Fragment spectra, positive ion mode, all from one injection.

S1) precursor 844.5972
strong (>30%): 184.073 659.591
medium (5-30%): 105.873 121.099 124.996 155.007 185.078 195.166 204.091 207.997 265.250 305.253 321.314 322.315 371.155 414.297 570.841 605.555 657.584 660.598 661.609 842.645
A weak lead: PS 40:2, C46H86NO10P, [M+H]+. Confidence 0.57. Eluted at 8.7 min.
Fragment ions: 265.250: C18H33O+; 321.314: C22H41O+; 657.584: C43H77O4+; 660.598: C39H83NO4P+; 661.609: C43H81O4+

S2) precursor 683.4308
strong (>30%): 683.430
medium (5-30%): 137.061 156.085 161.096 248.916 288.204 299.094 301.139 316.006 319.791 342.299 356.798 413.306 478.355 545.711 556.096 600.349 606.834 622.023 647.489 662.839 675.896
Ion formula probably C35H64NaO11+. This ion alone may not settle the call. Much of the strong signal is not assigned to this ion. Eluted at 6.8 min.

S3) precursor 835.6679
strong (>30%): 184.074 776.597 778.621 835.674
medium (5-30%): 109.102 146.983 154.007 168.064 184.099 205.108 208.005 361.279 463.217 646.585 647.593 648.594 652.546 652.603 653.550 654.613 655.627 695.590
Probably SM 44:4;O3, C49H93N2O7P, as [M+H-H2O]+. Confidence 0.74. Eluted at 11.0 min.
Fragment ions: 109.102: C8H13+; 146.983: C4H4O4P+; 168.064: C8H10NO3+; 646.585: C38H81NO4P+; 652.603: C44H78NO2+; 776.597: C46H83NO6P+; 835.674: precursor

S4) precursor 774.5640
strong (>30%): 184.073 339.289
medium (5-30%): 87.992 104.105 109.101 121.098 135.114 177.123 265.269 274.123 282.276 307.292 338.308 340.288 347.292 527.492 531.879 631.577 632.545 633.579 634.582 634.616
A weak lead: PC 34:2;O, C42H80NO9P, [M+H]+. Confidence 0.65. Eluted at 9.4 min.
Fragment ions: 109.101: C8H13+; 274.123: C19H16NO+; 282.276: C18H36NO+; 339.289: C21H39O3+; 347.292: C23H39O2+; 633.579: C41H77O4+; 634.616: C41H80NO3+

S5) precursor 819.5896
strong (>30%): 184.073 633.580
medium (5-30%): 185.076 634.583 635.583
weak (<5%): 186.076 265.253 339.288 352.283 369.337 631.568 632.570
A weak lead: PS 38:1, C44H84NO10P, [M+H]+. The selected precursor is its M+1 isotope peak. Confidence 0.64. Eluted at 11.4 min.

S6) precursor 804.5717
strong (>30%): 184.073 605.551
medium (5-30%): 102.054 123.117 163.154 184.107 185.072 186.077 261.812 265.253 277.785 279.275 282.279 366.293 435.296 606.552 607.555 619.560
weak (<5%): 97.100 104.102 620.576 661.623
C43H83NO10P+; most likely C43H82NO10P as [M+H]+. No structure assigned. Class: Glycerophospholipids. Confidence 0.74. Eluted at 9.5 min.
Chance of each structure for C43H82NO10P [M+H]+: CCCCCCCCC=CCCCCCCCC(=O)OC(COC(=O)CCCCCCCCCCCCCCCCC)COP(=O)(O)OCC(NC)C(=O)O 9%; PT(18:0/18:1(9Z)), CCCCCCCCC=CCCCCCCCC(=O)OC(COC(=O)CCCCCCCCCCCCCCCCC)COP(=O)(O)OC(C)C(N)C(=O)O 7%; none of these 84%
Fragment ions: 97.100: C7H13+; 102.054: C4H8NO2+; 123.117: C9H15+; 265.253: C18H33O+; 282.279: C18H36NO+; 605.551: C39H73O4+; 620.576: C36H79NO4P+

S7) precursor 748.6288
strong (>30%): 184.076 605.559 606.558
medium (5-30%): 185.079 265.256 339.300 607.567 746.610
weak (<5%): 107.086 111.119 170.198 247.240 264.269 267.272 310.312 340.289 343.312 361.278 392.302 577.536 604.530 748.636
A weak lead: SM 36:1;O2, C41H83N2O6P, [M+NH4]+. Confidence 0.57. Eluted at 11.0 min.
Fragment ions: 310.312: C20H40NO+; 339.300: C20H39N2O2+; 606.558: C35H77NO4P+; 748.636: precursor

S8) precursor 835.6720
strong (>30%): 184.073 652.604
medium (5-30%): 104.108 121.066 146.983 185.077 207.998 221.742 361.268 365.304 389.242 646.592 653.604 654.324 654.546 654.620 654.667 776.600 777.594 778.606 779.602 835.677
Ion formula probably C47H93N2NaO6P+. This spectrum alone may not be enough to confirm it. Confidence 0.55. Eluted at 10.5 min.
Fragment ions: 104.108: C5H14NO+; 652.604: C44H78NO2+; 778.606: C44H86NNaO6P+; 779.602: C43H85N2NaO6P+

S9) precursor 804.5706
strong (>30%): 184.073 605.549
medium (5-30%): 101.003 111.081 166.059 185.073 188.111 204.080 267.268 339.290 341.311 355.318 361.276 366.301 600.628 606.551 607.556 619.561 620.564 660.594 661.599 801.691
Probably PS 37:1, C43H82NO10P, as [M+H]+. Confidence 0.74. Eluted at 10.0 min.
Fragment ions: 111.081: C7H11O+; 204.080: C15H10N+; 267.268: C18H35O+; 339.290: C21H39O3+; 355.318: C22H43O3+; 366.301: C22H40NO3+; 605.549: C39H73O4+; 660.594: C42H78NO4+; 661.599: C39H81O7+

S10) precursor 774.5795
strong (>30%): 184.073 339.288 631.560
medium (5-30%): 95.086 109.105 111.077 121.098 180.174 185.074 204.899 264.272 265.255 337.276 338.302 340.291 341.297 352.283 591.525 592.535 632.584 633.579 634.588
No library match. No confident formula. Fragments with one fitting formula: 95.086 C7H11+. Eluted at 9.9 min.

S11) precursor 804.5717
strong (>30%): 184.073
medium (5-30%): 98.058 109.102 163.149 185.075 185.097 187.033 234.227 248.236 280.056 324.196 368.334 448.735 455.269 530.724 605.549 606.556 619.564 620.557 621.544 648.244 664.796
Probably PS 37:1, C43H82NO10P, as [M+H]+. Confidence 0.79. Eluted at 8.0 min.
Fragment ions: 109.102: C8H13+; 163.149: C12H19+; 248.236: C17H30N+; 280.056: C9H15NO7P+; 324.196: C21H26NO2+; 605.549: C39H73O4+; 619.564: C40H75O4+; 620.557: C39H74NO4+; 621.544: C39H73O5+

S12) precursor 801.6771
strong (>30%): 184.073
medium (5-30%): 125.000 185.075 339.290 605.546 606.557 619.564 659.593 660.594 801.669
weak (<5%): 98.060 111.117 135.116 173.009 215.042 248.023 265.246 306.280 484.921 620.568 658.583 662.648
Ion formula probably C46H94N2O6P+. Confidence 0.57. Eluted at 9.7 min.
Fragment ions: 125.000: C2H6O4P+; 606.557: C35H77NO4P+; 620.568: C36H79NO4P+

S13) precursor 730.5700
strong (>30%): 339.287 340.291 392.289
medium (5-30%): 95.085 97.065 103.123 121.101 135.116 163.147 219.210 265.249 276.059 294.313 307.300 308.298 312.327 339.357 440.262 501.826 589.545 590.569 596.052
A weak lead: PE O-36:2, C41H80NO7P, [M+H]+. Confidence 0.53. Eluted at 8.0 min.
Fragment ions: 95.085: C7H11+; 97.065: C6H9O+; 121.101: C9H13+; 135.116: C10H15+; 163.147: C12H19+; 219.210: C16H27+; 294.313: C20H40N+; 307.300: C21H39O+; 312.327: C20H42NO+; 339.287: C21H39O3+; 392.289: C20H43NO4P+

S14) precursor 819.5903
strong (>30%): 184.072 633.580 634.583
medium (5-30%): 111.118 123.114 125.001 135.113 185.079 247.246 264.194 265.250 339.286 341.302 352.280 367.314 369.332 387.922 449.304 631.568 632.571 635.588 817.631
Probably PS 38:1, C44H84NO10P, as [M+H]+. The selected precursor is its M+1 isotope peak. Confidence 0.77. Eluted at 8.6 min.

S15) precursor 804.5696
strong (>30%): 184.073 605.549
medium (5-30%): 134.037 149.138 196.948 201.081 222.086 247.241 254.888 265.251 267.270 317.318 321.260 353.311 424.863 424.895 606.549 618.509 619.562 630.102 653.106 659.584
A weak lead: PS 37:1, C43H82NO10P, [M+H]+. Confidence 0.57. Eluted at 8.4 min.
Fragment ions: 196.948: C3H2O8P+; 247.241: C18H31+; 265.251: C18H33O+; 267.270: C18H35O+; 317.318: C23H41+; 321.260: C17H37O5+; 605.549: C39H73O4+; 618.509: C38H68NO5+; 619.562: C40H75O4+; 659.584: C39H79O7+

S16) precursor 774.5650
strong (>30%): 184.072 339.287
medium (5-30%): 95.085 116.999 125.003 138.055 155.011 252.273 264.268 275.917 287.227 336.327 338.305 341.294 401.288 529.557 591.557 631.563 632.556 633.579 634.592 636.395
A weak lead: PC 34:2;O, C42H80NO9P, [M+H]+. Confidence 0.57. Eluted at 8.7 min.
Fragment ions: 95.085: C7H11+; 138.055: C7H8NO2+; 264.268: C18H34N+; 336.327: C22H42NO+; 338.305: C21H40NO2+; 339.287: C21H39O3+; 401.288: C22H41O6+; 631.563: C41H75O4+; 633.579: C41H77O4+

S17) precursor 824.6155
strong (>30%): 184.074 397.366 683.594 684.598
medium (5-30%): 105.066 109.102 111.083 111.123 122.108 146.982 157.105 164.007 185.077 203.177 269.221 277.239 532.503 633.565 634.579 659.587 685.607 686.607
Ion formula probably C47H87NO8P+. Class: Glycerophospholipids. Confidence 0.87. Eluted at 11.4 min.
Fragment ions: 109.102: C8H13+; 397.366: C25H49O3+; 683.594: C45H79O4+; 686.607: C44H80NO4+

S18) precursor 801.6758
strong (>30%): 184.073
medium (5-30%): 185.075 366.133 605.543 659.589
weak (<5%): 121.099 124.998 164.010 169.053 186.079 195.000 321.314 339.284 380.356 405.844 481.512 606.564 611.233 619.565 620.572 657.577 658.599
C46H94N2O6P+; most likely C46H93N2O6P as [M+H]+. No structure assigned. A better scan would help confirm this. Confidence 0.76. Eluted at 8.6 min.

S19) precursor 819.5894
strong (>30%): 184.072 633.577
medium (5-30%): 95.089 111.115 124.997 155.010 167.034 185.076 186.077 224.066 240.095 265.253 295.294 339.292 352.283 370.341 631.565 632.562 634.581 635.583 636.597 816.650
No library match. No confident formula. Eluted at 9.1 min.

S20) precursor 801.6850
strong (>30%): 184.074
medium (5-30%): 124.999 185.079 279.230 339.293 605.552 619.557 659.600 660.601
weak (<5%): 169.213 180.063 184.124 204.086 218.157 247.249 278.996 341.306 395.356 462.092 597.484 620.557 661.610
C46H94N2O6P+; most likely C46H93N2O6P as [M+H]+. No structure assigned. Confidence 0.90. Eluted at 10.9 min.
Fragment ions: 279.230: C18H31O2+

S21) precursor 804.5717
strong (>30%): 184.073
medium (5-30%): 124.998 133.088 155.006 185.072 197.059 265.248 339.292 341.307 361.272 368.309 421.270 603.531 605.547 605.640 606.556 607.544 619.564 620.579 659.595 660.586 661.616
Probably PS 37:1, C43H82NO10P, as [M+H]+. Confidence 0.77. Eluted at 8.9 min.
Fragment ions: 197.059: C13H9O2+; 361.272: C23H37O3+; 603.531: C39H71O4+; 605.547: C39H73O4+; 619.564: C40H75O4+

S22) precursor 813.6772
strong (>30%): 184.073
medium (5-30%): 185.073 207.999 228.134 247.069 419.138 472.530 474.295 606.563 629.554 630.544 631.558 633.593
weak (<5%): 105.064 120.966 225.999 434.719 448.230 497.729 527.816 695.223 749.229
Ion formula probably C47H94N2O6P+. Confidence 0.57. Eluted at 7.0 min.
Fragment ions: 207.999: C5H7NO6P+; 228.134: C8H23NO4P+; 474.295: C24H45NO6P+

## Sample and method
Organism or sample type: Homo sapiens
Instrument: maXis
Study design: Human gastrointestinal mucosal biopsies and stool were profiled by untargeted LC-MS metabolomics. Aqueous and organic extraction fractions were measured separately.
Method: organic extract, maXis
Material: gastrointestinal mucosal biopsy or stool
Data set: Human dataset
MassIVE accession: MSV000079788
